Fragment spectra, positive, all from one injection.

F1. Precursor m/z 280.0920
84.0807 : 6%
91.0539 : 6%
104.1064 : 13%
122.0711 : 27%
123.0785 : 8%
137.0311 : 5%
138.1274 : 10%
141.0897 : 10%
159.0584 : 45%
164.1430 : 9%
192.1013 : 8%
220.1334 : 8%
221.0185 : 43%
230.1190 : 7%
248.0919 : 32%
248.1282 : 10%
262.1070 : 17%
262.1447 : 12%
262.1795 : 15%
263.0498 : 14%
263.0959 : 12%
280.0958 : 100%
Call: Ion formula probably C8H20NNaO6P+. Elutes at 0.7 min.

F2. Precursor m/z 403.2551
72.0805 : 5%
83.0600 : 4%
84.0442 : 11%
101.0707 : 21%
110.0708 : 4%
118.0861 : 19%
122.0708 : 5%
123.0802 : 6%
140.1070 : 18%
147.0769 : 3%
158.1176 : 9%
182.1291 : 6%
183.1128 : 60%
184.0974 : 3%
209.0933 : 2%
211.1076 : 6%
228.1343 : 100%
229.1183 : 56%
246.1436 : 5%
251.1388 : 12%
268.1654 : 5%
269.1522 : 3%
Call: Ion formula probably C18H35N4O6+. Estimated probability 0.51. Elutes at 3.2 min.
Fragment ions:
m/z 268.1654 C13H22N3O3+
m/z 229.1183 C10H17N2O4+
m/z 228.1343 C10H18N3O3+
m/z 211.1076 C10H15N2O3+
m/z 183.1128 C9H15N2O2+
m/z 182.1291 C9H16N3O+
m/z 158.1176 C8H16NO2+
m/z 140.1070 C8H14NO+
m/z 123.0802 C8H11O+
m/z 122.0708 C6H8N3+
m/z 118.0861 C5H12NO2+
m/z 110.0708 C5H8N3+
m/z 101.0707 C4H9N2O+
m/z 84.0442 C4H6NO+
m/z 72.0805 C4H10N+

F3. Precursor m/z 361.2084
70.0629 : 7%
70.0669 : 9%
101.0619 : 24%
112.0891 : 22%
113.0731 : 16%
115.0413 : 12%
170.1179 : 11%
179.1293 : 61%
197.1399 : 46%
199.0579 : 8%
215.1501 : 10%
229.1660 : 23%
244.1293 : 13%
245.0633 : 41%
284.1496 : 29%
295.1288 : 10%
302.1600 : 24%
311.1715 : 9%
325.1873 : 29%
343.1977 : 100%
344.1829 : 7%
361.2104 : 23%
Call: Ion formula probably C15H29N4O6+. Estimated probability 0.65. Elutes at 3.8 min.
Fragment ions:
m/z 361.2104 precursor
m/z 343.1977 C15H27N4O5+ (H2O lost)
m/z 325.1873 C15H25N4O4+ (2 H2O lost)
m/z 311.1715 C14H23N4O4+ (CH6O2 lost)
m/z 302.1600 C14H24NO6+ (CH5N3 lost)
m/z 284.1496 C14H22NO5+ (CH7N3O lost)
m/z 245.0633 C8H11N3O6+•
m/z 244.1293 C10H18N3O4+
m/z 229.1660 C10H21N4O2+
m/z 215.1501 C9H19N4O2+
m/z 197.1399 C9H17N4O+
m/z 179.1293 C9H15N4+
m/z 170.1179 C9H16NO2+
m/z 115.0413 C8H5N+•

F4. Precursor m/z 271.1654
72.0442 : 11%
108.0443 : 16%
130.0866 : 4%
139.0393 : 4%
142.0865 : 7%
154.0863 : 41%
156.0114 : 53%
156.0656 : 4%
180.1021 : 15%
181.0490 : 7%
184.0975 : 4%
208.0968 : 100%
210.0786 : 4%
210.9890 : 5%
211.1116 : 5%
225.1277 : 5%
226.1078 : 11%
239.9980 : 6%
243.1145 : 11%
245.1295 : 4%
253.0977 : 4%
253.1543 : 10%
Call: Ion formula probably C13H23N2O4+. Estimated probability 0.63. Elutes at 3.8 min.
Fragment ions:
m/z 253.1543 C13H21N2O3+ (H2O lost)
m/z 226.1078 C11H16NO4+ (C2H7N lost)
m/z 208.0968 C11H14NO3+ (C2H9NO lost)
m/z 184.0975 C9H14NO3+ (C4H9NO lost)
m/z 180.1021 C10H14NO2+ (C3H9NO2 lost)
m/z 154.0863 C8H12NO2+
m/z 142.0865 C7H12NO2+
m/z 130.0866 C6H12NO2+
m/z 108.0443 C6H6NO+
m/z 72.0442 C3H6NO+

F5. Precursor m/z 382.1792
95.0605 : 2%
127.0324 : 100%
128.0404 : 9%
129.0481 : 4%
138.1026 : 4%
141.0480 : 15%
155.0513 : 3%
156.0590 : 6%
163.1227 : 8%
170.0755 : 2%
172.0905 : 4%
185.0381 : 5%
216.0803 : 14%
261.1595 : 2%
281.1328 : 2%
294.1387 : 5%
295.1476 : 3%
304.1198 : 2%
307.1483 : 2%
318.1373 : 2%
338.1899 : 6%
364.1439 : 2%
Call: Ranked ion formulas (unconfirmed): C18H28N3O4S+ 0.55. The first would be C18H27N3O4S as [M+H]+. If C18H28N3O4S+: fragments: 338.1899 C17H28N3O2S+, 163.1227 C10H15N2+, 156.0590 C6H10N3S+, 141.0480 C6H9N2S+, 127.0324 C5H7N2S+. Elutes at 3.8 min.

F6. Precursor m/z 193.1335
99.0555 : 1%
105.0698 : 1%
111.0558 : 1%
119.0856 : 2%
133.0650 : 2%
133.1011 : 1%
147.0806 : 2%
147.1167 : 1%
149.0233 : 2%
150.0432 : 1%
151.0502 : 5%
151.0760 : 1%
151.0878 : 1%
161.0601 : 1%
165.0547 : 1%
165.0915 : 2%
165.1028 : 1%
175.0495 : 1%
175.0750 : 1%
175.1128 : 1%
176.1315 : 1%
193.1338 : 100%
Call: Ion formula probably C11H17N2O+. Elutes at 3.9 min.

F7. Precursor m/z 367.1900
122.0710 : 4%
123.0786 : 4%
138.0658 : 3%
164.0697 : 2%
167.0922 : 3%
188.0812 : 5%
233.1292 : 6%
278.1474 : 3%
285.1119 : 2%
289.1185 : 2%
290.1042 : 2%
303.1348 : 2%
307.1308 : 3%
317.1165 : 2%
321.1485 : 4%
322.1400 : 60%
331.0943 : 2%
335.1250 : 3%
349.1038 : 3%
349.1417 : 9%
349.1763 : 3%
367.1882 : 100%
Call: Fragments with one fitting formula: 138.0658 C6H8N3O+, 122.0710 C6H8N3+. Elutes at 4.1 min.

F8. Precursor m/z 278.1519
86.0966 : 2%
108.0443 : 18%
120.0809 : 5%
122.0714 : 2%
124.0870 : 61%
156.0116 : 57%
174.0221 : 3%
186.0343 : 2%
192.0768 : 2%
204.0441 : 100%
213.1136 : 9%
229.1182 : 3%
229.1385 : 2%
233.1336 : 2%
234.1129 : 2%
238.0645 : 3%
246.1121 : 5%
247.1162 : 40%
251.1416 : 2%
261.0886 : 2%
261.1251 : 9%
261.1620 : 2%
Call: Fragments with one fitting formula: 124.0870 C6H10N3+, 120.0809 C8H10N+, 108.0443 C6H6NO+. Elutes at 4.8 min.

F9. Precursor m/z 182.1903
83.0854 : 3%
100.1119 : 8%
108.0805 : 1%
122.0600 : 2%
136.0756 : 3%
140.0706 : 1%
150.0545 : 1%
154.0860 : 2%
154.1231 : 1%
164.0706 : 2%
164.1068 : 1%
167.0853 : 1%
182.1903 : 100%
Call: Composition C12H24N+; not identified further. Elutes at 4.9 min.

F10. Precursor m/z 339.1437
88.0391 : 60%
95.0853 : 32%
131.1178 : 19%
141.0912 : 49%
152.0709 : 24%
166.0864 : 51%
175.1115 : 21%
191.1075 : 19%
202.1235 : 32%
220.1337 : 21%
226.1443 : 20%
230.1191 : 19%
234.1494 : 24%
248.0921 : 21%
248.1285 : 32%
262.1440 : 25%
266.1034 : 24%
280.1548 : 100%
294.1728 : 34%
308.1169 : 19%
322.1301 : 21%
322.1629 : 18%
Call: Fragments with one fitting formula: 166.0864 C9H12NO2+, 152.0709 C8H10NO2+, 141.0912 C8H13O2+, 131.1178 C6H15N2O+, 95.0853 C7H11+, 88.0391 C3H6NO2+. Elutes at 5.9 min.

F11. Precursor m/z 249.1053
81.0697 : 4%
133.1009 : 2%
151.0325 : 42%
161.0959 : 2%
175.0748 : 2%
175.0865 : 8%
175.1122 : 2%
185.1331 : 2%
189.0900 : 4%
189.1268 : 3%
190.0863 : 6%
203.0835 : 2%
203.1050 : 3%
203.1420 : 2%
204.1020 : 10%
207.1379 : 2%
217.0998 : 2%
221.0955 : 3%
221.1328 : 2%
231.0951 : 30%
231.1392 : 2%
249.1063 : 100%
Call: Ion formula probably C13H17N2OS+. Estimated probability 0.63. Elutes at 6.1 min.
Fragment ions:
m/z 249.1063 precursor
m/z 231.0951 C13H15N2S+ (H2O lost)
m/z 189.1268 C13H17O+ (N2S lost)
m/z 175.1122 C12H15O+ (CH2N2S lost)
m/z 175.0865 C10H11N2O+ (C3H6S lost)
m/z 161.0959 C11H13O+ (C2H4N2S lost)
m/z 151.0325 C7H7N2S+ (C6H10O lost)
m/z 81.0697 C6H9+
Ranked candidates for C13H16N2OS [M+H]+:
OC1CCCC(Nc2nc3ccccc3s2)C1 (in silico) (0.11)
not listed (0.89)

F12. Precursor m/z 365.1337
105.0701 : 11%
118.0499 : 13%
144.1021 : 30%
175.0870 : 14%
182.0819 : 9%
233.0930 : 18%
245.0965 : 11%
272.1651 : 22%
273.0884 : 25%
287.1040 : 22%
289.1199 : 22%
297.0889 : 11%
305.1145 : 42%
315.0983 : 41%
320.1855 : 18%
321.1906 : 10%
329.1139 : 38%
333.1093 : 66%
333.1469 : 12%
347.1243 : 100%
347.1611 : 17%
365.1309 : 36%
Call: Ion C17H21N2O7+, likely [M+H]+ of C17H20N2O7; structure open. Elutes at 6.2 min.

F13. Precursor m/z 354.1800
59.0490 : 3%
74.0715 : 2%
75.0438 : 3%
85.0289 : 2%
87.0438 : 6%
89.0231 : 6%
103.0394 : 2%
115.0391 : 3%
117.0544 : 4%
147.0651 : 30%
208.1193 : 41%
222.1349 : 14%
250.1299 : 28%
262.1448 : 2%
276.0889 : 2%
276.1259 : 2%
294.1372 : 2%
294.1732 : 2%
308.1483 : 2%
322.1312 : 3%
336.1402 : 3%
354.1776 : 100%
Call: Fragments with one fitting formula: 147.0651 C6H11O4+, 117.0544 C5H9O3+, 115.0391 C5H7O3+, 89.0231 C3H5O3+, 87.0438 C4H7O2+, 75.0438 C3H7O2+, 74.0715 C2H8N3+, 59.0490 C3H7O+. Elutes at 6.7 min.

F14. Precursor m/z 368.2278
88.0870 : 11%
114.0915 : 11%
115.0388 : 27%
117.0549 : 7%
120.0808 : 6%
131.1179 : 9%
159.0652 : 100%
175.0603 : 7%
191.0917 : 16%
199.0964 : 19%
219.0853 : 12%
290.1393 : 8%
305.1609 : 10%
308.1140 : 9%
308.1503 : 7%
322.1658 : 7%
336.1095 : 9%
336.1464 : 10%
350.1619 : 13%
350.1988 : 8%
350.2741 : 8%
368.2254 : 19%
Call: Ion formula probably C16H34NO8+. Estimated probability 0.51. Elutes at 7.0 min.
Fragment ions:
m/z 368.2254 precursor
m/z 199.0964 C10H15O4+
m/z 191.0917 C8H15O5+
m/z 175.0603 C7H11O5+
m/z 159.0652 C7H11O4+
m/z 120.0808 C8H10N+
m/z 117.0549 C5H9O3+
m/z 115.0388 C5H7O3+
m/z 114.0915 C6H12NO+

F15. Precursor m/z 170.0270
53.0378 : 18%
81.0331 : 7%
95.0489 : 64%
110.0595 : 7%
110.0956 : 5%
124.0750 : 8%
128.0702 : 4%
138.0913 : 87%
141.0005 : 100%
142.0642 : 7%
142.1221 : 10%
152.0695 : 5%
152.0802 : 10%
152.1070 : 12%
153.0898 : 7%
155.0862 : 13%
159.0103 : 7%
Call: Ion formula probably C7H8NO2S+. Estimated probability 0.88. Elutes at 7.0 min.
Fragment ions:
m/z 141.0005 C6H5O2S+ (CH3N lost)
m/z 110.0595 C6H8NO+ (COS lost)
m/z 95.0489 C6H7O+ (CHNOS lost)
m/z 81.0331 C5H5O+ (C2H3NOS lost)
m/z 53.0378 C4H5+

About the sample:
Source given for the study: environmental samples
Instrument: Q Exactive
Study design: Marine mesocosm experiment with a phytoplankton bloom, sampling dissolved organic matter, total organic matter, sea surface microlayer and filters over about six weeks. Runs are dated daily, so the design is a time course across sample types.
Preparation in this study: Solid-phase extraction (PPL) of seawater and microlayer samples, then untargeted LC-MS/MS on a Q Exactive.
Extract: solid-phase extraction (PPL)
Setting: seaspray mesocosm
Material: total organic matter
Study: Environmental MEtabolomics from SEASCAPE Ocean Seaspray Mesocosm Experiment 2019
